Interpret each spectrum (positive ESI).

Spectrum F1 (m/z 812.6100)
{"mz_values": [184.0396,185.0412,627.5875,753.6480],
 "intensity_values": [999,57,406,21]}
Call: A weak lead: PC 36:0, C44H88NO8P, [M+Na]+. Confidence 0.62. Retention time: 46.0 min.

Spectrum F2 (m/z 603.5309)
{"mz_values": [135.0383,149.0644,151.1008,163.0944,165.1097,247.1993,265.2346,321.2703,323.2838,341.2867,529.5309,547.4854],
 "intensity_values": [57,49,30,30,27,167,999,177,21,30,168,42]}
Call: Neutral losses: C2H2O3 to 529.5309. Composition C39H71O4+; not identified further. A better scan would help confirm this. Much of the strong signal is not assigned to this ion. Retention time: 45.8 min.

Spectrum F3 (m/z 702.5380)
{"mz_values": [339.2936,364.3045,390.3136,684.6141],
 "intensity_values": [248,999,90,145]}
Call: Composition C39H77NO7P+; not identified further. A better scan would help confirm this. Retention time: 47.8 min.

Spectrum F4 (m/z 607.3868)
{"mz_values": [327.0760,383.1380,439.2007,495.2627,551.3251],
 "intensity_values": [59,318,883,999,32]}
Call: Ion C38H56O4P+, likely [M+H]+ of C38H55O4P; structure open. Likely class: Organic phosphoric acids and derivatives. Confidence 0.88. Retention time: 48.1 min.
Possible structures for C38H55O4P [M+H]+ (probability): CC(C)(C)c1ccc(OP(=O)(Oc2ccc(C(C)(C)C)cc2C(C)(C)C)Oc2ccc(C(C)(C)C)cc2C(C)(C)C)cc1 (in silico), p=16%; (2-tert-butylphenyl) bis(2,4-ditert-butylphenyl) phosphate, CC(C)(C)c1ccc(OP(=O)(Oc2ccccc2C(C)(C)C)Oc2ccc(C(C)(C)C)cc2C(C)(C)C)c(C(C)(C)C)c1, p=4%; other, p=80%

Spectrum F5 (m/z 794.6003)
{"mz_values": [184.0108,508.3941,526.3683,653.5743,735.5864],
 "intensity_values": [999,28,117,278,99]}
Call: Best ion formula, uncertain: C46H85NO7P+. A better scan would help confirm this. Much of the strong signal is not assigned to this ion. Retention time: 47.6 min.

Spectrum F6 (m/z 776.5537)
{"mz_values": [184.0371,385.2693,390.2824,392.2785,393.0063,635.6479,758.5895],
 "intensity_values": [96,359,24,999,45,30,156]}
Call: Best ion formula, uncertain: C45H79NO7P+. Likely class: Glycerophospholipids. A better scan would help confirm this. Confidence 0.83. Retention time: 47.4 min.

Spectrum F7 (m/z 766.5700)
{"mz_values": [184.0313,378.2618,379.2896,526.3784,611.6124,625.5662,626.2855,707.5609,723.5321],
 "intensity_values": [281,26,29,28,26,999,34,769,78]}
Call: Best ion formula, uncertain: C44H81NO7P+. A better scan would help confirm this. Confidence 0.82. Retention time: 47.2 min.

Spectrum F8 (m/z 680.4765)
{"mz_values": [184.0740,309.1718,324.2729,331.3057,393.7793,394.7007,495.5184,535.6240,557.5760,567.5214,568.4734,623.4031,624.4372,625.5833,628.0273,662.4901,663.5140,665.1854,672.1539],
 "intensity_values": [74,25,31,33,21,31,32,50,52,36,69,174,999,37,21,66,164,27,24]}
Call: Best ion formula, uncertain: C42H67NO4P+. This ion alone may not settle the call. Retention time: 47.0 min.

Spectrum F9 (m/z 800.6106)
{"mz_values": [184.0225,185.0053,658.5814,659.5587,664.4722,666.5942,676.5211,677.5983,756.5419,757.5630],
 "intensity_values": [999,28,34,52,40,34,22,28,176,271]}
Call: Main product ions: 659.5587 C42H75O5+, 184.0225 C7H6NO5+. Best ion formula, uncertain: C45H87NO8P+. Confidence 0.51. Retention time: 48.0 min.

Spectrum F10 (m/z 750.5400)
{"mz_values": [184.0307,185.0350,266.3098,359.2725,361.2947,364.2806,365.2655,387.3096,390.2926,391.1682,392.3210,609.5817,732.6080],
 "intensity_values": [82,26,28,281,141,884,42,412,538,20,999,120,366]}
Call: Best ion formula, uncertain: C43H77NO7P+. A better scan would help confirm this. Retention time: 46.4 min.

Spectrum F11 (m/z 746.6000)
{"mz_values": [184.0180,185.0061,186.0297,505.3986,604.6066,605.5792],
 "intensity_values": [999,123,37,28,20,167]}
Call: Best ion formula, uncertain: C42H85NO7P+. A better scan would help confirm this. Much of the strong signal is not assigned to this ion. Retention time: 46.6 min.

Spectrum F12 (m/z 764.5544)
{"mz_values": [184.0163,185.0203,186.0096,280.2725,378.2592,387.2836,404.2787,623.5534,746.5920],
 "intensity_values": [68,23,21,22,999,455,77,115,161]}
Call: Best ion formula, uncertain: C44H79NO7P+. A better scan would help confirm this. Retention time: 46.6 min.

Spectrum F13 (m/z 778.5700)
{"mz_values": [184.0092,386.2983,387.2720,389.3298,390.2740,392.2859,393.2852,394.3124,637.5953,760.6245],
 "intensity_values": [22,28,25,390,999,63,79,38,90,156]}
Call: Best ion formula, uncertain: C45H81NO7P+. Likely class: Glycerophospholipids. A better scan would help confirm this. Confidence 0.89. Retention time: 47.1 min.

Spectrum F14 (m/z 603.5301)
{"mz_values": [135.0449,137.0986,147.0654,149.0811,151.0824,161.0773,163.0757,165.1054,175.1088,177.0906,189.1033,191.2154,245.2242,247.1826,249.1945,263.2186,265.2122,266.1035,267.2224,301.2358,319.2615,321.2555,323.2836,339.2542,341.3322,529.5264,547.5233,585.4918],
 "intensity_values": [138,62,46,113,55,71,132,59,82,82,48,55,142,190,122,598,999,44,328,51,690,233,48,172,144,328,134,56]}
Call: Best ion formula, uncertain: C39H71O4+. A better scan would help confirm this. Retention time: 46.8 min.

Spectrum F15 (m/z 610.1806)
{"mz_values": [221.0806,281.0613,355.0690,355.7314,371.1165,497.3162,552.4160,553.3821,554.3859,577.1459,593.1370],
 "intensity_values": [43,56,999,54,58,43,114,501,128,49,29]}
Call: Likely siloxane background ion. A better scan would help confirm this. Confidence 0.93. Retention time: 47.3 min.

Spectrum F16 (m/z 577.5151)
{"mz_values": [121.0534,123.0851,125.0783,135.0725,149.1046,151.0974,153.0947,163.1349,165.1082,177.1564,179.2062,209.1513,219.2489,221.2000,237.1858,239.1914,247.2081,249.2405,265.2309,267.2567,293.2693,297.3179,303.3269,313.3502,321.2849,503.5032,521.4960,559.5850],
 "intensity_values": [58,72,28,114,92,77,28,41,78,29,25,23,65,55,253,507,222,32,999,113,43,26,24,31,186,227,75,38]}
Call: Composition C37H69O4+; not identified further. A better scan would help confirm this. Retention time: 45.4 min.

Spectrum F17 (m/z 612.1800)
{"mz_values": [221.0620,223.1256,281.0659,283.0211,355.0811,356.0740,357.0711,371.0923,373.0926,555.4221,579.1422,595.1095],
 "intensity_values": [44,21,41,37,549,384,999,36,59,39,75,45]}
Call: Likely siloxane background ion. A better scan would help confirm this. Confidence 0.93. Retention time: 47.5 min.

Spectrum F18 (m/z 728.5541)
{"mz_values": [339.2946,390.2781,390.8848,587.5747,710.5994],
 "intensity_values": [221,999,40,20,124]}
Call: Composition C41H79NO7P+; not identified further. A better scan would help confirm this. Confidence 0.92. Retention time: 48.0 min.

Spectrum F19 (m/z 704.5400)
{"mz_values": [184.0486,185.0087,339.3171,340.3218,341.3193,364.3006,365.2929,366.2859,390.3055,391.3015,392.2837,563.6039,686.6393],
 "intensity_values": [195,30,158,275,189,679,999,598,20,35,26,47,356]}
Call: Best ion formula, uncertain: C42H74NO7+. A better scan would help confirm this. Retention time: 48.1 min.

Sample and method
Organism or sample type: Homo sapiens
Acquired on: LTQ Orbitrap Velos
Preparation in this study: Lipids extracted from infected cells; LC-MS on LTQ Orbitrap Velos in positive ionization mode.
Run details: strain: 2B4; time: 36 h post-infection; dose: MOI 5; material: cells; treatment: icSARS-CoV delta ORF6 mutant infection; method: lipidomics, positive ionization, LTQ Orbitrap Velos
Dataset: Lipidomics charactarization of SARS infected 2B4 cells positive ionization
Keywords: proteomics
